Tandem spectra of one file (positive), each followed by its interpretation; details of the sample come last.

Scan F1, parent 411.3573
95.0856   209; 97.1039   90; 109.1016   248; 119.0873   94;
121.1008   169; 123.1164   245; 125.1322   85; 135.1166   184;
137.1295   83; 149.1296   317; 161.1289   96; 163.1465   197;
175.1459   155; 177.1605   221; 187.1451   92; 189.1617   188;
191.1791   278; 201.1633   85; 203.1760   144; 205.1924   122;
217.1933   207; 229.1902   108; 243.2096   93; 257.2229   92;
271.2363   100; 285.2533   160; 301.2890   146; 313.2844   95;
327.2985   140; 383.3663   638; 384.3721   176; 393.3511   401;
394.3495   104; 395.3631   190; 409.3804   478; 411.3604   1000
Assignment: Ion formula probably C29H47O+. This scan alone may not settle the call. Retention time: 18.1 min.
Peaks:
95.0856 C7H11+
109.1016 C8H13+
125.1322 C9H17+
189.1617 C14H21+
201.1633 C15H21+
205.1924 C15H25+
217.1933 C16H25+
243.2096 C18H27+
257.2229 C19H29+
301.2890 C22H37+
383.3663 C28H47+
393.3511 C29H45+
411.3604 C29H47O+ precursor

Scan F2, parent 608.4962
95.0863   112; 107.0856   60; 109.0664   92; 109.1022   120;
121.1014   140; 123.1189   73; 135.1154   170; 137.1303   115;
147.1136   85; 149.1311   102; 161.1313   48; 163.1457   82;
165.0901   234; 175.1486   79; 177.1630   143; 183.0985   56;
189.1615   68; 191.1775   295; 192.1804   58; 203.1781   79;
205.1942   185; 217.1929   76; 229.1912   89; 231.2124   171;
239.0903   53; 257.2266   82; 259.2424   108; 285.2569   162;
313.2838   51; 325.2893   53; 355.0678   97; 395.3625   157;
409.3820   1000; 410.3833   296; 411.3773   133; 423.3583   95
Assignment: C40H66NO3+; most likely C40H62O3 as [M+NH4]+. No structure assigned. Retention time: 18.2 min.
Peaks:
95.0863 C7H11+
107.0856 C8H11+
109.0664 C7H9O+
109.1022 C8H13+
137.1303 C10H17+
165.0901 C10H13O2+
177.1630 C13H21+
189.1615 C14H21+
203.1781 C15H23+
205.1942 C15H25+
217.1929 C16H25+
231.2124 C17H27+
257.2266 C19H29+
259.2424 C19H31+
285.2569 C21H33+
325.2893 C24H37+
395.3625 C29H47+
409.3820 C30H49+
423.3583 C30H47O+

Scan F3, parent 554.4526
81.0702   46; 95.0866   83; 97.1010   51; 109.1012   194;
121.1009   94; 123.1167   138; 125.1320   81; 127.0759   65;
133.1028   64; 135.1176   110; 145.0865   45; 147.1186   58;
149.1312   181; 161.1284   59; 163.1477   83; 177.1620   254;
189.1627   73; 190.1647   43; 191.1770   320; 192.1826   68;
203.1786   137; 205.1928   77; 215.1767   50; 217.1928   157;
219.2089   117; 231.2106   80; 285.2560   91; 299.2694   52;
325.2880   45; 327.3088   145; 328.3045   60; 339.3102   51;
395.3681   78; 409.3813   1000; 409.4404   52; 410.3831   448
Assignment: Ion formula probably C34H61NNaO3+. This ion alone may not settle the call. Retention time: 18.5 min.
Peaks:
81.0702 C6H9+
95.0866 C7H11+
97.1010 C7H13+
109.1012 C8H13+
125.1320 C9H17+
127.0759 C7H11O2+
133.1028 C10H13+
145.0865 C7H13O3+
231.2106 C17H27+
409.4404 C28H57O+

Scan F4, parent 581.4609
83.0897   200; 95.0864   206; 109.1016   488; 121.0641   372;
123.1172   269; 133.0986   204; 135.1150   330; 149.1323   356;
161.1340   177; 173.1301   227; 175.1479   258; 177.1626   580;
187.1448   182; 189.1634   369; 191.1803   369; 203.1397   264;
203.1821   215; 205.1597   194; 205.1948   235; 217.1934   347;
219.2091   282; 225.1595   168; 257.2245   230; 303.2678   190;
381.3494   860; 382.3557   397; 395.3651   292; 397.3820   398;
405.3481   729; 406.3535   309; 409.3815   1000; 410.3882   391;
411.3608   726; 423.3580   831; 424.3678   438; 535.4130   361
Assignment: Ion formula probably C36H62NaO4+. This ion alone may not settle the call. Retention time: 18.3 min.
Peaks:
95.0864 C7H11+
109.1016 C8H13+
121.0641 C8H9O+
189.1634 C14H21+
203.1397 C12H20NaO+
205.1597 C14H21O+
205.1948 C15H25+
535.4130 C34H56NaO3+

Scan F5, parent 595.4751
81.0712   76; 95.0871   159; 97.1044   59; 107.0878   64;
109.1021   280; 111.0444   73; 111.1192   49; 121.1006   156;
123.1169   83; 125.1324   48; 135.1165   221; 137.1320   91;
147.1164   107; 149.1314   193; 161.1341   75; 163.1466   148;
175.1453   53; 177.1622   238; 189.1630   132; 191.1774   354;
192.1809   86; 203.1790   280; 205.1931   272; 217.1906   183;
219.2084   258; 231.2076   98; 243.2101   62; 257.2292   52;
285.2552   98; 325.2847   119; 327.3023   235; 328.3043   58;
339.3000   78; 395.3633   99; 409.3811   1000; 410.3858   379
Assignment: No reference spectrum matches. Tentative formulas, best first: C39H63O4+ (score 0.30, explains 95%). By mass alone: 109.1021 C8H13+, 95.0871 C7H11+, 81.0712 C6H9+. Retention time: 18.4 min.

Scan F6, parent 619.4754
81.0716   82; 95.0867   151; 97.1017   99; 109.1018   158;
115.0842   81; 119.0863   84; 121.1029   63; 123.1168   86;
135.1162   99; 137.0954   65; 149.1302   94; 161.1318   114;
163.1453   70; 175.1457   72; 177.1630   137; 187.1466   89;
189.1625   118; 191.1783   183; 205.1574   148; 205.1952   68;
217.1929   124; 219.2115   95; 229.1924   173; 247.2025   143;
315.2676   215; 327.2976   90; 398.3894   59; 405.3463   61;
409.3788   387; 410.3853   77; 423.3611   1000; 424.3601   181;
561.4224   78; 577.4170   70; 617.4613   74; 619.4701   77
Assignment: Ion formula probably C39H64NaO4+. This ion alone may not settle the call. Retention time: 18.2 min.
Peaks:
95.0867 C7H11+
97.1017 C7H13+
109.1018 C8H13+
119.0863 C9H11+
137.0954 C9H13O+
205.1952 C15H25+
219.2115 C16H27+
577.4170 C36H58NaO4+
619.4701 C39H64NaO4+ precursor

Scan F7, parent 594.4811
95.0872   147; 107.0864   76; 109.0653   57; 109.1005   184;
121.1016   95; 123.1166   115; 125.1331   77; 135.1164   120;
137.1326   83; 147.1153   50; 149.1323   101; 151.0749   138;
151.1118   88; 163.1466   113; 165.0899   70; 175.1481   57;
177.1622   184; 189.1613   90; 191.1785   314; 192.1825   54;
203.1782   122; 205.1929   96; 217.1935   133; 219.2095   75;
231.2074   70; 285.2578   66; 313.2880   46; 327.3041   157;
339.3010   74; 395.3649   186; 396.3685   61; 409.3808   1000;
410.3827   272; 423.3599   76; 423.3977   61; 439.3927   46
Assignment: Ion formula probably C39H64NO3+. This scan alone may not settle the call. Retention time: 18.5 min.
Peaks:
95.0872 C7H11+
107.0864 C8H11+
109.0653 C7H9O+
109.1005 C8H13+
125.1331 C9H17+
137.1326 C10H17+
147.1153 C11H15+
151.0749 C9H11O2+
151.1118 C10H15O+
165.0899 C10H13O2+
177.1622 C13H21+
189.1613 C14H21+
203.1782 C15H23+
205.1929 C15H25+
217.1935 C16H25+
219.2095 C16H27+
285.2578 C21H33+
313.2880 C23H37+
327.3041 C24H39+
339.3010 C25H39+
395.3649 C29H47+
409.3808 C30H49+
423.3599 C30H47O+
423.3977 C31H51+
439.3927 C31H51O+

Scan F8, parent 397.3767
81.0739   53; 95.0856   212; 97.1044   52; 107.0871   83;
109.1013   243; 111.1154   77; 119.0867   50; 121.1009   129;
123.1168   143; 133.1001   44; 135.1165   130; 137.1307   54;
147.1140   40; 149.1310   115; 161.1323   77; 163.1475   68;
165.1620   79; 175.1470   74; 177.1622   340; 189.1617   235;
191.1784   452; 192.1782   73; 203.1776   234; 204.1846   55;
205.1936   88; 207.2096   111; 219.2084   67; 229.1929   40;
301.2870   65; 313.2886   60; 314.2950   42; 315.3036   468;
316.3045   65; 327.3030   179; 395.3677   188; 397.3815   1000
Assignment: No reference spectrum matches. Tentative formulas, best first: C24H49N2O2+ (score 0.16, explains 95%). By mass alone: 111.1154 C8H15+, 107.0871 C8H11+. Retention time: 18.3 min.

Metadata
Source given for the study: eudicotyledons
Acquired on: Maxis II q-TOF
Preparation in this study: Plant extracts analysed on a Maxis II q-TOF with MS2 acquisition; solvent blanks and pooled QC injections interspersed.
Title: Various plant parts
